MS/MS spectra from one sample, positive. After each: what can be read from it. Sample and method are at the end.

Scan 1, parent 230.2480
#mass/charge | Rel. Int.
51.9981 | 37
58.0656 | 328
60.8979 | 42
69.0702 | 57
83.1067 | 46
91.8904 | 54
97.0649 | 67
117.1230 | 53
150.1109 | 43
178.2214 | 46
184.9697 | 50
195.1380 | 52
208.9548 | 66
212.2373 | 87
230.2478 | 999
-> Ion C14H32NO+, likely [M+H]+ of C14H31NO; structure open. Observed at 4.5 min.

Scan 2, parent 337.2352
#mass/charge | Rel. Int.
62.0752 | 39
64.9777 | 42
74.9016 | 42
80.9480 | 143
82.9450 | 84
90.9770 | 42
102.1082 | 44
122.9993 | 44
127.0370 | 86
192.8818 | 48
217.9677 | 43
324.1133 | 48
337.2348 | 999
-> Composition C18H34NaO4+; not identified further. Another ion of the same compound would help confirm this. Observed at 4.7 min.

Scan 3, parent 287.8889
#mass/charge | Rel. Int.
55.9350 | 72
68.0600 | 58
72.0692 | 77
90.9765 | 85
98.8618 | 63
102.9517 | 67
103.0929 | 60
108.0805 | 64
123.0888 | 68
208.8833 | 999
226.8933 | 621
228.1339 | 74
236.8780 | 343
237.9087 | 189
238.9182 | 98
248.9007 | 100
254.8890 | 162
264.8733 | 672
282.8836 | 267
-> Likely inorganic or metal-containing ion. Observed at 9.1 min.

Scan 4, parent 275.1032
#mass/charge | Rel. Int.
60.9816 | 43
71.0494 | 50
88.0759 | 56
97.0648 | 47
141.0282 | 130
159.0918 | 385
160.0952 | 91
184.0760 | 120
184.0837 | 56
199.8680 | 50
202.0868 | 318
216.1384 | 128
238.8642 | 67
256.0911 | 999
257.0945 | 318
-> Composition C14H15N2O4+; not identified further. A better scan would help confirm this. Observed at 2.5 min.

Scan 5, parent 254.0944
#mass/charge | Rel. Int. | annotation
59.0497 | 31 | C3H7O+
70.0653 | 34 | C4H8N+
90.9767 | 39 | 
139.0313 | 161 | C8H8Cl+
166.0414 | 42 | C9H9ClN+
167.0261 | 54 | C9H8ClO+
176.9335 | 56 | 
182.0371 | 83 | C9H9ClNO+
207.9750 | 41 | 
213.9228 | 46 | 
232.9238 | 38 | 
254.0941 | 999 | C13H17ClNO2+ (precursor)
-> Ion C13H17ClNO2+, likely [M+H]+ of C13H16ClNO2; structure open. A better scan would help confirm this. Observed at 2.5 min.

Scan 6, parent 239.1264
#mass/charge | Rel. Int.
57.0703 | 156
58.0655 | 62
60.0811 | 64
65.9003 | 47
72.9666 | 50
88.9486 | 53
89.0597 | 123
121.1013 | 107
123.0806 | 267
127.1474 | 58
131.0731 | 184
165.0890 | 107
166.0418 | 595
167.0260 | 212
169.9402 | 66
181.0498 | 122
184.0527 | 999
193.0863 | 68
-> Small ions: 123.0806 C8H11O+, 121.1013 C9H13+, 89.0597 C4H9O2+, 60.0811 C3H10N+, 58.0655 C3H8N+, 57.0703 C4H9+. Observed at 3.1 min.

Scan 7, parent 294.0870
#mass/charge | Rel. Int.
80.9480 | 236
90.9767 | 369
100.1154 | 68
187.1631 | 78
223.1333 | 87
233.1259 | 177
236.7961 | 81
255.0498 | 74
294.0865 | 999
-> Composition C13H18ClNNaO3+; not identified further. Another ion of the same compound would help confirm this. Observed at 2.5 min.

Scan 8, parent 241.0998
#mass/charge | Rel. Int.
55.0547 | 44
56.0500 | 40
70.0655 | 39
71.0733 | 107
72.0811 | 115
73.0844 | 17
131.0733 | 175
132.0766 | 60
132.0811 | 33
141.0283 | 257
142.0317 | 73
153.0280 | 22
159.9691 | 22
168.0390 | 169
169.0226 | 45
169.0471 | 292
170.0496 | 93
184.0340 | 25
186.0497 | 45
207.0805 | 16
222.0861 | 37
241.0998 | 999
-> Small ions: 132.0811 C9H10N+, 72.0811 C4H10N+, 70.0655 C4H8N+, 56.0500 C3H6N+, 55.0547 C4H7+. Observed at 2.7 min.

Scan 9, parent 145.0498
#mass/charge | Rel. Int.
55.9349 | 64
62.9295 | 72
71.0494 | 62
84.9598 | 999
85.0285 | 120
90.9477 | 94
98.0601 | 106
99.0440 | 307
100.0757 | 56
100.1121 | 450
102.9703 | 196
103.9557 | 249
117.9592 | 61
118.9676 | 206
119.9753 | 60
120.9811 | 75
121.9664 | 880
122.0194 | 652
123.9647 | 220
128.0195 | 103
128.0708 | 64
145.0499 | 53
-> Composition C6H9O4+; not identified further. Much of the strong signal is not assigned to this ion. Observed at 9.2 min.

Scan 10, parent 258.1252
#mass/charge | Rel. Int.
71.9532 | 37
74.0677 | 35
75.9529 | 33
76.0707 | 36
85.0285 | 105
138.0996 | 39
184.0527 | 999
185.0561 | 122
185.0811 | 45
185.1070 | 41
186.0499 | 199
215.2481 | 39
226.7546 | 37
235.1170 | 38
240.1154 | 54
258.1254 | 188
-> Tentative formulas, best first: C13H21ClNO2+ 0.12. Small ions: 85.0285 C4H5O2+. Observed at 2.2 min.

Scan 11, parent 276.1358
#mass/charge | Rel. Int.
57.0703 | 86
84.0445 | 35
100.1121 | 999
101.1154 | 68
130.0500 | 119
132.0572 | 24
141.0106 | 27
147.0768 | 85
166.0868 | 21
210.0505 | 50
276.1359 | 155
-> Tentative formulas, best first: C12H23NO4P+ 0.55. Under C12H23NO4P+: main product ions: 100.1121 C6H14N+, 57.0703 C4H9+. Observed at 0.5 min.

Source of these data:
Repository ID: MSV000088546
